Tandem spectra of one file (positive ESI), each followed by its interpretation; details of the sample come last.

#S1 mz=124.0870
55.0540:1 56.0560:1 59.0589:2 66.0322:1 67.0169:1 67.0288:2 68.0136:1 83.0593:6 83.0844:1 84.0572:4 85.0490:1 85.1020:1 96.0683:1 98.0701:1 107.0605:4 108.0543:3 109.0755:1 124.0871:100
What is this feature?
Ion formula C6H10N3+; adduct and structure open. Retention 3.8 min.

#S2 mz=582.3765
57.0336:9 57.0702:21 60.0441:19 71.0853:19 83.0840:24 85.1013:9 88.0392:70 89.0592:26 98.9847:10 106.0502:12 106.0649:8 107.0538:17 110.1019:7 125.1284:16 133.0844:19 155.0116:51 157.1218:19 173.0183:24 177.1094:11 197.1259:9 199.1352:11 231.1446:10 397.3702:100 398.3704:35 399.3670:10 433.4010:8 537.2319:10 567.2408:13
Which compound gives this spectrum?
Best ion formula, uncertain: C28H57NO9P+. This scan alone may not settle the call. Retention 3.4 min.

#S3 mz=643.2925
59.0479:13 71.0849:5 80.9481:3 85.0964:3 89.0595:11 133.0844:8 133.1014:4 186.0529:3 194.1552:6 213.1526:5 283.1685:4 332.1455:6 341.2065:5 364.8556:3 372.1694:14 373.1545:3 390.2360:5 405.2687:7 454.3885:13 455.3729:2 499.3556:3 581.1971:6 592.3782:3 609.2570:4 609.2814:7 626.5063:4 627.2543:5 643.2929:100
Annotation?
Ion formula C33H50NaO7P2+; adduct and structure open. Another ion of the same compound would help confirm this. Retention 3.6 min.

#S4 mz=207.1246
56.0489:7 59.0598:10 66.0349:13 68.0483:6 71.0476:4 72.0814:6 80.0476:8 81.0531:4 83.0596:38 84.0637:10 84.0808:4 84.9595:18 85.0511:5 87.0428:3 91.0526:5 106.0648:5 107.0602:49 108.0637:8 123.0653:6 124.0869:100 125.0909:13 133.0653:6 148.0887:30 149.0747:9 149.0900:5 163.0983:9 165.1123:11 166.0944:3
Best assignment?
Ion C10H15N4O+, likely [M+H]+ of C10H14N4O; structure open. Retention 3.6 min.
Peak assignments: 56.0489 = C3H6N+; 59.0598 = C2H7N2+; 72.0814 = C4H10N+; 83.0596 = C4H7N2+; 106.0648 = C7H8N+; 107.0602 = C6H7N2+; 124.0869 = C6H10N3+; 163.0983 = C8H11N4+

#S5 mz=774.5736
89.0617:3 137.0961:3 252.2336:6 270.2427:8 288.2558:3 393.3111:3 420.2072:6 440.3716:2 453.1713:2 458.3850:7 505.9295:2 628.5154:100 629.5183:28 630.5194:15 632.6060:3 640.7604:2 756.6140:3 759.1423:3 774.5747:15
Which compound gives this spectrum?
[M+H]+ of C42H79NO11; a weak lead is Rhizoleucinoside, CCCCCCCC(CC(=O)NC(CO)CC(C)C)OC(=O)CC(CCCCCCC)OC(=O)CC(CCCCCCC)OC1OC(C)C(O)C(O)C1O or something close to it. This scan alone may not settle the call. Retention 3.3 min.
Structure candidates for C42H79NO11 [M+H]+, most likely first: Rhizoleucinoside, CCCCCCCC(CC(=O)NC(CO)CC(C)C)OC(=O)CC(CCCCCCC)OC(=O)CC(CCCCCCC)OC1OC(C)C(O)C(O)C1O (62%); something else (38%)
Peak assignments: 270.2427 = C16H32NO2+; 458.3850 = C26H52NO5+; 628.5154 = C36H70NO7+; 630.5194 = C40H70O5+•; 774.5747 = C42H80NO11+ (precursor)

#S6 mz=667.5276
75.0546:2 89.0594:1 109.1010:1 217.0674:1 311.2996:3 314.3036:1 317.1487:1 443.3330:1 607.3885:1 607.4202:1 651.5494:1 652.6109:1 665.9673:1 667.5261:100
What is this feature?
By mass alone: 109.1010 C8H13+, 89.0594 C4H9O2+, 75.0546 C2H7N2O+. Retention 6.9 min.

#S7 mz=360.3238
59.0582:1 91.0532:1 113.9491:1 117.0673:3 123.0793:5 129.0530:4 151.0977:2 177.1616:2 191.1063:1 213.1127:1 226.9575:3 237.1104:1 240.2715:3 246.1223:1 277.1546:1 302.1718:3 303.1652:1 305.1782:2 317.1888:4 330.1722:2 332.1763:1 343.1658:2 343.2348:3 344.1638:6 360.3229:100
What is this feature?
Ion formula C22H43NNaO+; adduct and structure open. Another ion of the same compound would help confirm this. Retention 3.7 min.

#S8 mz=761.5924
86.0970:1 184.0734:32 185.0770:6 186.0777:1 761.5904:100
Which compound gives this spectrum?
Likely the lipid PC 34:1 (C42H82NO8P, [M+H]+). The selected precursor is its M+1 isotope peak. Retention 5.6 min.

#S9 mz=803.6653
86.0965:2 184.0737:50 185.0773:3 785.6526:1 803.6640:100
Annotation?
Best ion formula, uncertain: C45H92N2O7P+. Retention 6.5 min.
Peak assignments: 184.0737 = C5H15NO4P+; 803.6640 = C45H92N2O7P+ (precursor)

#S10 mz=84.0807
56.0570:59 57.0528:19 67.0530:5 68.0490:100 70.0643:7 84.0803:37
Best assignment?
Ion C5H10N+, likely [M+H]+ of C5H9N; structure open. This scan alone may not settle the call. Retention 3.4 min.
Structure candidates for C5H9N [M+H]+, most likely first: Pivalonitrile, CC(C)(C)C#N (22%); something else (78%)
Peak assignments: 68.0490 = C4H6N+; 70.0643 = C4H8N+; 84.0803 = C5H10N+ (precursor)

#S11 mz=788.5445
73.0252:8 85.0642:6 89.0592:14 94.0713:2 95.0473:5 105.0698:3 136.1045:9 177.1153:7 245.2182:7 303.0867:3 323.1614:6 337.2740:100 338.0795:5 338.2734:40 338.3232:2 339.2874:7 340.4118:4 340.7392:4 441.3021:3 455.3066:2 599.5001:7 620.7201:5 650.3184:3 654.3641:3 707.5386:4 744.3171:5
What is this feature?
Ion C42H79NO10P+, likely [M+NH4]+ of C42H75O10P; structure open. Retention 3.9 min.
Peak assignments: 85.0642 = C5H9O+; 323.1614 = C14H28O6P+; 337.2740 = C21H37O3+; 338.0795 = C15H17NO6P+

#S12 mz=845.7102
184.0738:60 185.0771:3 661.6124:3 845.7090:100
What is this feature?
Ion formula C48H98N2O7P+; adduct and structure open. This scan alone may not settle the call. Retention 7.5 min.
Peak assignments: 184.0738 = C5H15NO4P+; 661.6124 = C43H81O4+; 845.7090 = C48H98N2O7P+ (precursor)

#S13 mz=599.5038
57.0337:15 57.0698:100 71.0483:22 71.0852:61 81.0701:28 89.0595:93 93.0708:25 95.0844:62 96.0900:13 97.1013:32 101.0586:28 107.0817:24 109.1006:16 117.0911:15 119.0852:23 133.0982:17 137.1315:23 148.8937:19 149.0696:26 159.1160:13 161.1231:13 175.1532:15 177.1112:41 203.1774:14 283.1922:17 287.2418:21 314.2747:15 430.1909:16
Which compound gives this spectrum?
Best ion formula, uncertain: C39H67O4+. Retention 4.4 min.
Peak assignments: 57.0337 = C3H5O+; 57.0698 = C4H9+; 71.0483 = C4H7O+; 71.0852 = C5H11+; 81.0701 = C6H9+; 93.0708 = C7H9+; 97.1013 = C7H13+; 109.1006 = C8H13+; 117.0911 = C6H13O2+; 119.0852 = C9H11+; 137.1315 = C10H17+; 159.1160 = C12H15+

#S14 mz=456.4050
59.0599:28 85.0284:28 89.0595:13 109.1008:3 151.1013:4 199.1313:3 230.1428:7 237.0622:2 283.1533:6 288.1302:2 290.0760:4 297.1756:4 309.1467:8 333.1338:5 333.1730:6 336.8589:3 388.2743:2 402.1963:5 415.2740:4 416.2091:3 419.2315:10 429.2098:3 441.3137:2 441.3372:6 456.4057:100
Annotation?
Ion formula C27H54NO4+; adduct and structure open. This scan alone may not settle the call. Retention 3.1 min.

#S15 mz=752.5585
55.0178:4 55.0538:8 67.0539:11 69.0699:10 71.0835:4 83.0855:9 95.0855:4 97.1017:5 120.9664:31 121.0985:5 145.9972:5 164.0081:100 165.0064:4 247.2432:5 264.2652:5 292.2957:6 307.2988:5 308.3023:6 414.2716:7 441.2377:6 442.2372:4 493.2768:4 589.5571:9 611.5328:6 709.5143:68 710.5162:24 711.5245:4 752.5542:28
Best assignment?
Tentatively the lipid PE O-36:2 (C41H80NO7P, [M+Na]+). Retention 6.7 min.
Peak assignments: 55.0178 = C3H3O+; 55.0538 = C4H7+; 67.0539 = C5H7+; 69.0699 = C5H9+; 83.0855 = C6H11+; 95.0855 = C7H11+; 97.1017 = C7H13+; 145.9972 = C2H6NNaO3P+; 164.0081 = C2H8NNaO4P+; 264.2652 = C16H35NNa+; 307.2988 = C21H39O+; 441.2377 = C21H39NaO6P+; 589.5571 = C39H73O3+; 709.5143 = C39H75NaO7P+; 752.5542 = C41H80NNaO7P+ (precursor)

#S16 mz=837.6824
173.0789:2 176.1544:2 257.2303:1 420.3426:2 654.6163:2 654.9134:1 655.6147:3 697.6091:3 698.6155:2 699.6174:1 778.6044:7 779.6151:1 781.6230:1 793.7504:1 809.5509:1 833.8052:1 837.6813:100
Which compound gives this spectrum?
Ion formula C47H95N2NaO6P+; adduct and structure open. Retention 7.4 min.

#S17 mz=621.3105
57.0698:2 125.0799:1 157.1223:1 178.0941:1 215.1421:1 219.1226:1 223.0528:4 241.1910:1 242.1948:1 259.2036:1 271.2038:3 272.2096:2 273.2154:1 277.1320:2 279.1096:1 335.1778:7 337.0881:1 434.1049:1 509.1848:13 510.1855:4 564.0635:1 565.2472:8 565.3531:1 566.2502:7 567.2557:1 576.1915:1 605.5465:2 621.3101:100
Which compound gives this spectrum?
Ion C33H51O7P2+, likely [M+H]+ of C33H50O7P2; structure open. This scan alone may not settle the call. Retention 3.6 min.
Structure candidates for C33H50O7P2 [M+H]+, most likely first: CC(C)(C)c1ccc(OP2OCC3(CO2)COP(=O)(Oc2ccc(C(C)(C)C)cc2C(C)(C)C)OC3)c(C(C)(C)C)c1 (30%); something else (70%)
Peak assignments: 57.0698 = C4H9+; 157.1223 = C9H17O2+; 215.1421 = C15H19O+; 277.1320 = C9H27O5P2+; 335.1778 = C19H28O3P+; 509.1848 = C25H35O7P2+; 565.2472 = C29H43O7P2+; 621.3101 = C33H51O7P2+ (precursor)

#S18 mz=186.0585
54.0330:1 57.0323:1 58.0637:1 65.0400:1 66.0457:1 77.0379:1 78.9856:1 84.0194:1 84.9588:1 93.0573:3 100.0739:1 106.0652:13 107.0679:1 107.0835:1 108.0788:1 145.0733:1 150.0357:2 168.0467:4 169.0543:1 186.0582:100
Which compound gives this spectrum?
Ion C8H12NO2S+, likely [M+H]+ of C8H11NO2S; structure open. This scan alone may not settle the call. Retention 6.3 min.
Peak assignments: 54.0330 = C3H4N+; 77.0379 = C6H5+; 78.9856 = CH3O2S+; 93.0573 = C6H7N+•; 106.0652 = C7H8N+; 168.0467 = C8H10NOS+; 186.0582 = C8H12NO2S+ (precursor)

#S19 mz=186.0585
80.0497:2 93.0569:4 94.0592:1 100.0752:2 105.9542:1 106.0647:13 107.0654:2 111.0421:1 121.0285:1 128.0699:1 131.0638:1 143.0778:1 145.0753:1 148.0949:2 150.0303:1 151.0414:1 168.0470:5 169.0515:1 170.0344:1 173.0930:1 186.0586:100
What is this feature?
Ion C8H12NO2S+, likely [M+H]+ of C8H11NO2S; structure open. Retention 3.2 min.
Peak assignments: 80.0497 = C5H6N+; 93.0569 = C6H7N+•; 100.0752 = C5H10NO+; 106.0647 = C7H8N+; 121.0285 = C7H5O2+; 128.0699 = C6H10NO2+; 168.0470 = C8H10NOS+; 186.0586 = C8H12NO2S+ (precursor)

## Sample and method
Organism or sample type: Mus musculus
Material: gastric corpus isolated glands
Method: lipidomics CSH positive MS/MS
Data set: Metabolomics Workbench ST000354 - GNPS - Metabolite comparison of mouse gastric tissue and glands
MassIVE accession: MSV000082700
